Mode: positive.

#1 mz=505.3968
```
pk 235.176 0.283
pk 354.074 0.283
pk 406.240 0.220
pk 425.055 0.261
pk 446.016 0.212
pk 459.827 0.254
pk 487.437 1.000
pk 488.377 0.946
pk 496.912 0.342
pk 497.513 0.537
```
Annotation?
Tentative composition C30H53N2O4+. Observed at 83.3 min.

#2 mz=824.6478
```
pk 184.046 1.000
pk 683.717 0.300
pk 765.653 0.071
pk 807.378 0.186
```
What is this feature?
Tentative composition C48H91NO7P+. Observed at 62.1 min.

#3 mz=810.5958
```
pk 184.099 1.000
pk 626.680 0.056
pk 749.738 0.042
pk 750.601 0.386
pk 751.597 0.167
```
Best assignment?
Tentative composition C46H85NO8P+. Some main peaks are unassigned, so the spectrum may be mixed. Observed at 56.5 min.

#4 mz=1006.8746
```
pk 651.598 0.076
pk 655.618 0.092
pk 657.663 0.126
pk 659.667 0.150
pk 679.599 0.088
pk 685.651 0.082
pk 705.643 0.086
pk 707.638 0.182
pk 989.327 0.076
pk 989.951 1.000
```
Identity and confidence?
Composition C65H116NO6+; not identified further. Some main peaks are unassigned, so the spectrum may be mixed. Observed at 72.8 min.

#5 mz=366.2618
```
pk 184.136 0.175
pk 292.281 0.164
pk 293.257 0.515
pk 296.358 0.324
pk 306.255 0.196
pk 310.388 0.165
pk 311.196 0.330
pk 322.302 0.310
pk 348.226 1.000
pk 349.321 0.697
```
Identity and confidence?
Tentative composition C21H36NO4+. Observed at 63.8 min.

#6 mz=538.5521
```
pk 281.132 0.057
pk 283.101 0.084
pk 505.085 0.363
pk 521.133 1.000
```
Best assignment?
Tentative composition C35H72NO2+. Some main peaks are unassigned, so the spectrum may be mixed. Observed at 55.6 min.

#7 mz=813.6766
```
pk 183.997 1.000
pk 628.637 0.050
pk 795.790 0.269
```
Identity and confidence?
Tentative composition C47H94N2O6P+. Some main peaks are unassigned, so the spectrum may be mixed. Observed at 63.3 min.

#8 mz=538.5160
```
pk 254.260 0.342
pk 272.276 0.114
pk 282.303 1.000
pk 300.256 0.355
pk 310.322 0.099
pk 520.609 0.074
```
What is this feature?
Tentative composition C34H68NO3+. Some main peaks are unassigned, so the spectrum may be mixed. Observed at 60.1 min.

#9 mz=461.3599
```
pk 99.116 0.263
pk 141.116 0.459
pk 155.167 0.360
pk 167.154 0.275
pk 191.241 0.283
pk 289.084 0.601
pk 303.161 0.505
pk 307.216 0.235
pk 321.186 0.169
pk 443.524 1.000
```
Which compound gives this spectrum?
Composition C29H49O4+; not identified further. This scan alone may not settle the call. Some main peaks are unassigned, so the spectrum may be mixed. Observed at 58.8 min.

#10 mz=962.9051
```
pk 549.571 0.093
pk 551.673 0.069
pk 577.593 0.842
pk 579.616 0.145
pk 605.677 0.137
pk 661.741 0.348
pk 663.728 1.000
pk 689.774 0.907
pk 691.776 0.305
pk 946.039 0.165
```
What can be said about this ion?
Tentative composition C61H120NO6+. Observed at 74.6 min.

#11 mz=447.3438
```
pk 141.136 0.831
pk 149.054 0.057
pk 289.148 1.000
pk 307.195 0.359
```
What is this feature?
Tentative composition C28H47O4+. Some main peaks are unassigned, so the spectrum may be mixed. Observed at 76.2 min.

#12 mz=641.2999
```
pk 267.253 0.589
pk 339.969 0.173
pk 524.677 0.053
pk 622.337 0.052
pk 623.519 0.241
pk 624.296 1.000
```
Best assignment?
Ranked ion formulas (unconfirmed): C32H46N2NaO10+, score 0.08. Observed at 78.4 min.

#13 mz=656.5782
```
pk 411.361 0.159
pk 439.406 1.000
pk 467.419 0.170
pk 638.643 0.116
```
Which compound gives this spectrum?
Composition C39H78NO6+; not identified further. This scan alone may not settle the call. Observed at 65.3 min.

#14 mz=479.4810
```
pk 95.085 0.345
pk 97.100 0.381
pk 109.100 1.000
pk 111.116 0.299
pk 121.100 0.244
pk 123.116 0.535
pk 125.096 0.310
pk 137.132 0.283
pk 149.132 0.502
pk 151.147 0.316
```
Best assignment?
Tentative composition C32H63O2+. This scan alone may not settle the call. (p = 0.57). Observed at 57.7 min.

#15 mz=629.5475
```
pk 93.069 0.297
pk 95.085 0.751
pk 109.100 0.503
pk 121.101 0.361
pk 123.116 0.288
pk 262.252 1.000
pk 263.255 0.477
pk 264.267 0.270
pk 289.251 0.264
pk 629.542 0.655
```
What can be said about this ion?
By mass alone: 121.101 C9H13+, 109.100 C8H13+, 95.085 C7H11+. Observed at 63.9 min.

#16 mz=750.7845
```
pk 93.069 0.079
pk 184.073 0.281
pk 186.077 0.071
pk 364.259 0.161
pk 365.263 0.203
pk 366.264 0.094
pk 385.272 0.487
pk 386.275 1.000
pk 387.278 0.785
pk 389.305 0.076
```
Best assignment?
By mass alone: 93.069 C7H9+. Observed at 55.3 min.

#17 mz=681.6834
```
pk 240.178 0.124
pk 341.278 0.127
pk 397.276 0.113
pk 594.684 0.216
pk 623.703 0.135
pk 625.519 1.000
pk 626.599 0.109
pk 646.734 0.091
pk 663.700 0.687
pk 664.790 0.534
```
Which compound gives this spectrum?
Reads as inorganic or metal-containing ion. (p = 0.65). Observed at 64.9 min.

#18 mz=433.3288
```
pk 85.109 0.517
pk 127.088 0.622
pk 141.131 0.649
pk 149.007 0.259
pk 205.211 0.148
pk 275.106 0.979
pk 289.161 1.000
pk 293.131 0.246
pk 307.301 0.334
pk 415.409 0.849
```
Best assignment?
Composition C27H45O4+; not identified further. This scan alone may not settle the call. Some main peaks are unassigned, so the spectrum may be mixed. Observed at 58.0 min.

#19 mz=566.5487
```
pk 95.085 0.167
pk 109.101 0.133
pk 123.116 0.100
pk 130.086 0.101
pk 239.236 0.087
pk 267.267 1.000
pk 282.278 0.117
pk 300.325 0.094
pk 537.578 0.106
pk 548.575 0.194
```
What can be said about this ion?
Peaks explained: 300.325 C19H42NO+, 282.278 C18H36NO+, 267.267 C18H35O+, 123.116 C9H15+, 109.101 C8H13+, 95.085 C7H11+. Tentative composition C36H72NO3+. (p = 0.61). Observed at 63.2 min.

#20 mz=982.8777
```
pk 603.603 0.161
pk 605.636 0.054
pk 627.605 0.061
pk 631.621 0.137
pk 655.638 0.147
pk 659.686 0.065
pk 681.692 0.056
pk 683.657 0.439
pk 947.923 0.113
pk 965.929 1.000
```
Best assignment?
Fragment formulas: 655.638 C45H83O2+, 627.605 C43H79O2+, 603.603 C41H79O2+. Tentative composition C63H116NO6+. Some main peaks are unassigned, so the spectrum may be mixed. Observed at 73.0 min.

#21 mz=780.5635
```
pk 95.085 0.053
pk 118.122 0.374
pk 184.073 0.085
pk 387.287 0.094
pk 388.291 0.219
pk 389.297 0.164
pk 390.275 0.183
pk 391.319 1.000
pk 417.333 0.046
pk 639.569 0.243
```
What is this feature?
By mass alone: 118.122 C6H16NO+, 95.085 C7H11+. Observed at 60.0 min.

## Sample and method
Organism: Homo sapiens
Mass spectrometer: LTQ Orbitrap Velos
Time: 48 h
Extract: MPLEx chloroform phase (lipids)
Method: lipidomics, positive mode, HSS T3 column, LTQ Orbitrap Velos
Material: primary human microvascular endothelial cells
Treatment: icMERS-CoV infection
Study: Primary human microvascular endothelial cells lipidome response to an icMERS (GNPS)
